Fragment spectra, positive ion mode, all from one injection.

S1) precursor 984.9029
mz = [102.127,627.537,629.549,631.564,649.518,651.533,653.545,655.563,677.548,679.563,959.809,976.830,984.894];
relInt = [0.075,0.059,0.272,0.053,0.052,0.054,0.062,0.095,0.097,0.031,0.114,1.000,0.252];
Ion formula probably C63H118NO6+. Much of the strong signal is not assigned to this ion. Retention 634 s.

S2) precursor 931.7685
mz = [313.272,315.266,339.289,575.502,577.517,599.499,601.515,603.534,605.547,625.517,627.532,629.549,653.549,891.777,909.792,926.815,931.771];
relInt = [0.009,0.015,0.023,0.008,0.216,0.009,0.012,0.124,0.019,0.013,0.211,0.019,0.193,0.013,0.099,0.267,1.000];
Ion formula probably C59H104NaO6+. Class: Glycerolipids. Estimated probability 0.67. Retention 636 s.

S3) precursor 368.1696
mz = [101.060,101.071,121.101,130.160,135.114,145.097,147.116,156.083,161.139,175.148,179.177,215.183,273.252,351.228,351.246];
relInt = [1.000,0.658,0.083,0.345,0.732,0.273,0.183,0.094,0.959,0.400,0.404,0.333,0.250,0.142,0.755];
Small ions: 161.139 C6H17N4O+, 130.160 C8H20N+, 121.101 C9H13+, 101.071 C4H9N2O+. Formula: undetermined. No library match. Retention 637 s.

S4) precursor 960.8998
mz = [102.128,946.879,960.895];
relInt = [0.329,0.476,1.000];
annotation = ["","C60H116NO6+ loss of CH2","precursor"]
Ion formula probably C61H118NO6+. Estimated probability 0.80. Retention 642 s.

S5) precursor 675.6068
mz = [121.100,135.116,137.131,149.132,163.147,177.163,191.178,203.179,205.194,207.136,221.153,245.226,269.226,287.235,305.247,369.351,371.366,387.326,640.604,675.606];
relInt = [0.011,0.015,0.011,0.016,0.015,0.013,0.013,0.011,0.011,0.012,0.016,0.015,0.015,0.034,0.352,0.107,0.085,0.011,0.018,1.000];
annotation = ["","C10H15+","","C11H17+","C12H19+","","","","","","C14H21O2+","C18H29+","C20H29+","C20H31O+","C20H33O2+","C27H45+","C27H47+","","","precursor"]
Ion formula probably C47H79O2+. Estimated probability 0.68. Retention 645 s.
Candidates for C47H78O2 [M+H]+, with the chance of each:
  30% CCCCCC=CCC=CCC=CCC=CCCCC(=O)OC1CCC2(C)C(CCC3C2CCC2(C)C(C(C)CCCC(C)C)CCC32)C1
  16% CCCCCC=CCC=CCC=CCC=CCCCC(=O)OCC(C)CCCC(C)C1CCC2C3CCC4CCCCC4(C)C3CCC12C
  54% not listed

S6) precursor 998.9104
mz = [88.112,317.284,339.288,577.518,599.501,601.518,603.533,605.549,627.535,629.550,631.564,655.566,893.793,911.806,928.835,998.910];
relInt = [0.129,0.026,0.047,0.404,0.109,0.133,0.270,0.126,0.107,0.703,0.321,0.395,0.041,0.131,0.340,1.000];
annotation = ["","","C21H39O3+","C37H69O4+","C39H67O4+","C39H69O4+","C39H71O4+","C39H73O4+","C41H71O4+","C41H73O4+","C41H75O4+","C43H75O4+","","C59H107O6+ loss of C5H13N","C59H110NO6+ loss of C5H10","precursor"]
Ion formula probably C64H120NO6+. Estimated probability 0.89. Retention 647 s.

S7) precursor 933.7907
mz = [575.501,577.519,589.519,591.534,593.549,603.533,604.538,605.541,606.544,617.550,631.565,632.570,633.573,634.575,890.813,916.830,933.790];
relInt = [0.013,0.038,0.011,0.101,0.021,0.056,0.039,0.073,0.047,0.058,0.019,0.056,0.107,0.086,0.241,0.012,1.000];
annotation = ["","","","","","","","C37H74NaO4+","","","","","C39H78NaO4+","","","","precursor"]
Composition C59H106NaO6+; not identified further. Class: Glycerolipids. Another ion of the same compound would help confirm this. Estimated probability 0.98. Retention 649 s.

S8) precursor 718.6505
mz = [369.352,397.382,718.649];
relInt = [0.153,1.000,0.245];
annotation = ["C27H45+","C29H49+","precursor"]
[M+NH4]+ of C49H80O2; a weak lead is SE 29:1/20:4, CCC=CCC=CCC=CCC=CCCCCCCC(=O)OC1CCC2(C)C(=CCC3C2CCC2(C)C(C(C)CCC(CC)C(C)C)CCC32)C1 or something close to it. Class: Steroids and steroid derivatives. Estimated probability 0.62. Retention 652 s.
Candidates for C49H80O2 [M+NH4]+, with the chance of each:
  62% SE 29:1/20:4, CCC=CCC=CCC=CCC=CCCCCCCC(=O)OC1CCC2(C)C(=CCC3C2CCC2(C)C(C(C)CCC(CC)C(C)C)CCC32)C1
  3% CCCCCC=CC=CC=CC=CCCCCCCCC(=O)OC1CCC2(C)C(=CCC3C2CCC2(C)C(C(C)CCC(C)C(C)C)CCC32)C1
  35% not listed

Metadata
Organism: Mus musculus
Material: plasma
Treatment: maternal control diet plus BPA
Time: 10 months
Project: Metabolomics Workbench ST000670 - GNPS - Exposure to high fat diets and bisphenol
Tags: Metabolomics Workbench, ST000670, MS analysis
